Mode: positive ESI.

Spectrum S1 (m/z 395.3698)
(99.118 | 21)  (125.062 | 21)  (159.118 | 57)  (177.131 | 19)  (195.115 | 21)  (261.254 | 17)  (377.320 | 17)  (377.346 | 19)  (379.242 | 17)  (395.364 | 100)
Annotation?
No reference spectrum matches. No confident formula. Small ions: 99.118 C7H15+. RT 9.6 min.

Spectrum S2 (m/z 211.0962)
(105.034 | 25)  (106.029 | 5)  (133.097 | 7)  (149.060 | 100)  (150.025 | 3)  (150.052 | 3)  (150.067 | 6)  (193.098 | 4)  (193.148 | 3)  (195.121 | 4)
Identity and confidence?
Likely 2-(2-Hydroxyethoxy)ethyl benzoate, O=C(OCCOCCO)c1ccccc1 (C11H14O4, [M+H]+). Class: Benzene and substituted derivatives. This scan alone may not settle the call. RT 9.8 min.
Possible structures for C11H14O4 [M+H]+ (probability): 2-(2-Hydroxyethoxy)ethyl benzoate, O=C(OCCOCCO)c1ccccc1 74%; other 26%
Peak formulas, by exact mass: m/z 149.060 C9H9O2+ (*CCOC(=O)c1ccccc1); m/z 105.034 C7H5O+ benzoyl

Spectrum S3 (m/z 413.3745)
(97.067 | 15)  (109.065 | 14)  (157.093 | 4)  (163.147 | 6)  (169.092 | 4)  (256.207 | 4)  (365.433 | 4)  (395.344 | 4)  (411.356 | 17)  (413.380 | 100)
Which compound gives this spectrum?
Best ion formula, uncertain: C29H49O+. This scan alone may not settle the call. RT 9.8 min.

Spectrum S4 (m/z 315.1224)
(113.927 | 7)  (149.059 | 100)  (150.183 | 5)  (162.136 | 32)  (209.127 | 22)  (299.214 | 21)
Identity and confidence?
Likely Diethylene glycol dibenzoate, O=C(OCCOCCOC(=O)c1ccccc1)c1ccccc1 (C18H18O5, [M+H]+). This scan alone may not settle the call. RT 9.9 min.
Possible structures for C18H18O5 [M+H]+ (probability): Diethylene glycol dibenzoate, O=C(OCCOCCOC(=O)c1ccccc1)c1ccccc1 71%; other 29%
Peak formulas, by exact mass: m/z 149.059 C9H9O2+ (*CCOC(=O)c1ccccc1)

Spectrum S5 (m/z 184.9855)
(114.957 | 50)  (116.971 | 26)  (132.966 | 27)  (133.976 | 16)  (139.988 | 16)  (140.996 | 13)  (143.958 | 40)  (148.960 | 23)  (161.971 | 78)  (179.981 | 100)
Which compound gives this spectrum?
Reads as inorganic or metal-containing ion. RT 10.0 min.

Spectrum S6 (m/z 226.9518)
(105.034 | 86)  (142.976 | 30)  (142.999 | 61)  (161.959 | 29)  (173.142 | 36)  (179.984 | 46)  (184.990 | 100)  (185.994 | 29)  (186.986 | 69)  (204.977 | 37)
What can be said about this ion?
Reads as inorganic or metal-containing ion. This scan alone may not settle the call. RT 10.0 min.

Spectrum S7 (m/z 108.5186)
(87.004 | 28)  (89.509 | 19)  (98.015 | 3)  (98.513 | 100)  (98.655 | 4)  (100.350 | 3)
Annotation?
Reads as inorganic or metal-containing ion. This scan alone may not settle the call. RT 10.0 min.

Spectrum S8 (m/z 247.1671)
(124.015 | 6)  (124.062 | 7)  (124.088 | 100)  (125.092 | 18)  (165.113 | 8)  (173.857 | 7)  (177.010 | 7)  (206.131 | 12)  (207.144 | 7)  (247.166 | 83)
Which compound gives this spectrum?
The ion is C12H19N6+. This scan alone may not settle the call. RT 10.0 min.
Peak formulas, by exact mass: m/z 247.166 C12H19N6+ (precursor); m/z 165.113 C8H13N4+ (C4H6N2 lost); m/z 124.088 C6H10N3+

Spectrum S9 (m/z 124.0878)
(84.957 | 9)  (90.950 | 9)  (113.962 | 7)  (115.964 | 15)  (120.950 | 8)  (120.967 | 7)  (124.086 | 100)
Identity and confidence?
Best ion formula, uncertain: C6H10N3+. This scan alone may not settle the call. RT 10.0 min.

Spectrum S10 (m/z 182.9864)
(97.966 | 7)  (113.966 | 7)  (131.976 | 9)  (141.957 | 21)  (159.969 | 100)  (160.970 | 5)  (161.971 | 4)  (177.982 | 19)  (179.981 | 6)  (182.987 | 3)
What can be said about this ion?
Reads as inorganic or metal-containing ion. RT 10.0 min.

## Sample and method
Source: Homo sapiens
Mass spectrometer: maXis
Material: skin swab
Treatment: decomposition of donor body outdoors
Extract: 80% methanol
Clinical group: deceased
Method: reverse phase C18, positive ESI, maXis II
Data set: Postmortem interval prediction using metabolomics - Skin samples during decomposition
